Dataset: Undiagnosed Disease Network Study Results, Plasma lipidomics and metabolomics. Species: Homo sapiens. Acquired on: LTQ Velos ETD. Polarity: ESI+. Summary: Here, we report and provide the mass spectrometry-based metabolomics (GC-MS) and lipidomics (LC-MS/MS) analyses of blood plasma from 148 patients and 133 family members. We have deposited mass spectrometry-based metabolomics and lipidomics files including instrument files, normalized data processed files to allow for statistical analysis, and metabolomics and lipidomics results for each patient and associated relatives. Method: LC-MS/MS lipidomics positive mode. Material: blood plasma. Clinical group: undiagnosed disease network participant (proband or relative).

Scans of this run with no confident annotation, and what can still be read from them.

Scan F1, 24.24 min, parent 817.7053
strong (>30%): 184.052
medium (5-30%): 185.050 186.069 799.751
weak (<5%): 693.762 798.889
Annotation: A weak lead: SM 42:1;O2, C47H95N2O6P, [M+H]+. The selected precursor is its M+2 isotope peak. Estimated probability 0.55.

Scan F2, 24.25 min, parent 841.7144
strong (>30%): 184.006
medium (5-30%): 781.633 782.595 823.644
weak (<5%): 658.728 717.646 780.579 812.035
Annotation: Best ion formula, uncertain: C49H98N2O6P+. This scan alone may not settle the call.

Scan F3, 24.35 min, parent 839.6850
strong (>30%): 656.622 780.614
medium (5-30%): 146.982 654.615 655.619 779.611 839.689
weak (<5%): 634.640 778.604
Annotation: Precursor loses C3H9N to 780.614. Best ion formula, uncertain: C47H95N2NaO6P+. The selected precursor is its M+2 isotope peak. Estimated probability 0.69.

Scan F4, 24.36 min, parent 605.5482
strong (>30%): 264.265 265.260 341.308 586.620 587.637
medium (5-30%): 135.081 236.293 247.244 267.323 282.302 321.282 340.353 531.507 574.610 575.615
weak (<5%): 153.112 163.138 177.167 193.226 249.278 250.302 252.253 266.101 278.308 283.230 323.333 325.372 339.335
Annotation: Best ion formula, uncertain: C39H73O4+. Much of the strong signal is not assigned to this ion.

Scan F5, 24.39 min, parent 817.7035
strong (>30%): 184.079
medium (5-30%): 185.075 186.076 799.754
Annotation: Best ion formula, uncertain: C47H96N2O6P+. The selected precursor is its M+2 isotope peak.

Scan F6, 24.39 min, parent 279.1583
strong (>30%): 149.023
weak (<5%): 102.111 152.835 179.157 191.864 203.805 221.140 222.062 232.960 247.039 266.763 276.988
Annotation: Ion C16H23O4+, likely [M+H]+ of C16H22O4; structure open. Class: Benzene and substituted derivatives. Estimated probability 0.83.
Chance of each structure for C16H22O4 [M+H]+: Diisobutyl phthalate, CC(C)COC(=O)c1ccccc1C(=O)OCC(C)C 0.12 | Dibutyl phthalate, CCCCOC(=O)c1ccccc1C(=O)OCCCC 0.09 | Octyl hydrogen phthalate, CCCCCCCCOC(=O)c1ccccc1C(=O)O 0.08 | something else 0.71

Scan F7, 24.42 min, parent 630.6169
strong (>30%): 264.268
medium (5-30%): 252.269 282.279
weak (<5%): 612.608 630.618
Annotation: Fragments: 282.279 C18H36NO+, 264.268 C18H34N+. A weak lead: Cer 42:2;O2, C42H81NO3, [M+H-H2O]+. Estimated probability 0.67.

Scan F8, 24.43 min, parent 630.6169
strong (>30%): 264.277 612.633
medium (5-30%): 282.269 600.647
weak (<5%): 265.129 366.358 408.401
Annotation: Best ion formula, uncertain: C42H80NO2+. This scan alone may not settle the call. Much of the strong signal is not assigned to this ion.

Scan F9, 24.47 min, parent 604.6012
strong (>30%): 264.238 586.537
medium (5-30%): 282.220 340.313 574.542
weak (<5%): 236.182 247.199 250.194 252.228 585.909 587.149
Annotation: Composition C40H78NO2+; not identified further. This scan alone may not settle the call. Much of the strong signal is not assigned to this ion.

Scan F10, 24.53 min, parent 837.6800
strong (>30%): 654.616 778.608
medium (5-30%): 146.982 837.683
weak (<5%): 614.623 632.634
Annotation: Precursor loses C3H9N to 778.608. Peaks explained: 778.608 C44H86NNaO6P+, 146.982 C2H5NaO4P+. Probably SM 42:1;O2, C47H95N2O6P, as [M+Na]+. Estimated probability 0.83.

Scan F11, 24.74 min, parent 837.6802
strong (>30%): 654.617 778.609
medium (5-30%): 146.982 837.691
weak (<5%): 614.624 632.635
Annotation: Precursor loses C3H9N to 778.609. Assigned ions: 778.609 C44H86NNaO6P+, 146.982 C2H5NaO4P+. Probably SM 42:1;O2, C47H95N2O6P, as [M+Na]+. Estimated probability 0.83.

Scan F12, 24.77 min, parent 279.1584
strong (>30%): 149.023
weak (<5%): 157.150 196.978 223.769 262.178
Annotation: Ion C16H23O4+, likely [M+H]+ of C16H22O4; structure open. Estimated probability 0.77.
Chance of each structure for C16H22O4 [M+H]+: Dibutyl phthalate, CCCCOC(=O)c1ccccc1C(=O)OCCCC 0.27 | Diisobutyl phthalate, CC(C)COC(=O)c1ccccc1C(=O)OCC(C)C 0.09 | Octyl hydrogen phthalate, CCCCCCCCOC(=O)c1ccccc1C(=O)O 0.07 | something else 0.57

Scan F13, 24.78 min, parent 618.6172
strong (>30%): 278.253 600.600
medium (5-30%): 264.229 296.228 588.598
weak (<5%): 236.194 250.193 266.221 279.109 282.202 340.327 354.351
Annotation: Composition C41H80NO2+; not identified further. This scan alone may not settle the call.

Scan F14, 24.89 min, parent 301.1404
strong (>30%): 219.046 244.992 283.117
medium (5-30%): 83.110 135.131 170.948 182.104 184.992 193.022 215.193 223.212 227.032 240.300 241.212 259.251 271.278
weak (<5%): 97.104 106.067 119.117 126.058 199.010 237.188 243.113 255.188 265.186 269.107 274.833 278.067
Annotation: Best ion formula, uncertain: C16H22NaO4+. This scan alone may not settle the call.

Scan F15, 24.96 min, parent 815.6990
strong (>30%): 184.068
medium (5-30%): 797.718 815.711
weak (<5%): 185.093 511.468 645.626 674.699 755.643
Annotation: Composition C47H96N2O6P+; not identified further.

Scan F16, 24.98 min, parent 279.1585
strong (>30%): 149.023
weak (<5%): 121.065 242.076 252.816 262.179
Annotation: Ion C16H23O4+, likely [M+H]+ of C16H22O4; structure open. Class: Benzene and substituted derivatives. Estimated probability 0.77.
Chance of each structure for C16H22O4 [M+H]+: Dibutyl phthalate, CCCCOC(=O)c1ccccc1C(=O)OCCCC 0.27 | Diisobutyl phthalate, CC(C)COC(=O)c1ccccc1C(=O)OCC(C)C 0.05 | Octyl hydrogen phthalate, CCCCCCCCOC(=O)c1ccccc1C(=O)O 0.05 | something else 0.63

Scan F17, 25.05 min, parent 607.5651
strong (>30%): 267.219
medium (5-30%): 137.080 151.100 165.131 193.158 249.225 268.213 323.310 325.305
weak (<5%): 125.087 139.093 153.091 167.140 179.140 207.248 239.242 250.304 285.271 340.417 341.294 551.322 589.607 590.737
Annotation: Best ion formula, uncertain: C39H75O4+. This scan alone may not settle the call.

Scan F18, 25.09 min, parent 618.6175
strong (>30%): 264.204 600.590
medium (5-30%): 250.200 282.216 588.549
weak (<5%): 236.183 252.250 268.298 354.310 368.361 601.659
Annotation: Composition C41H80NO2+; not identified further. This scan alone may not settle the call. Much of the strong signal is not assigned to this ion.

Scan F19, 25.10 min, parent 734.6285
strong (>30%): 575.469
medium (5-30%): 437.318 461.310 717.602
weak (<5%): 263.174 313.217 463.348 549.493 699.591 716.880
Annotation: Peaks explained: 717.602 C45H81O6+, 575.469 C36H63O5+. Best ion formula, uncertain: C45H84NO6+. Estimated probability 0.66.
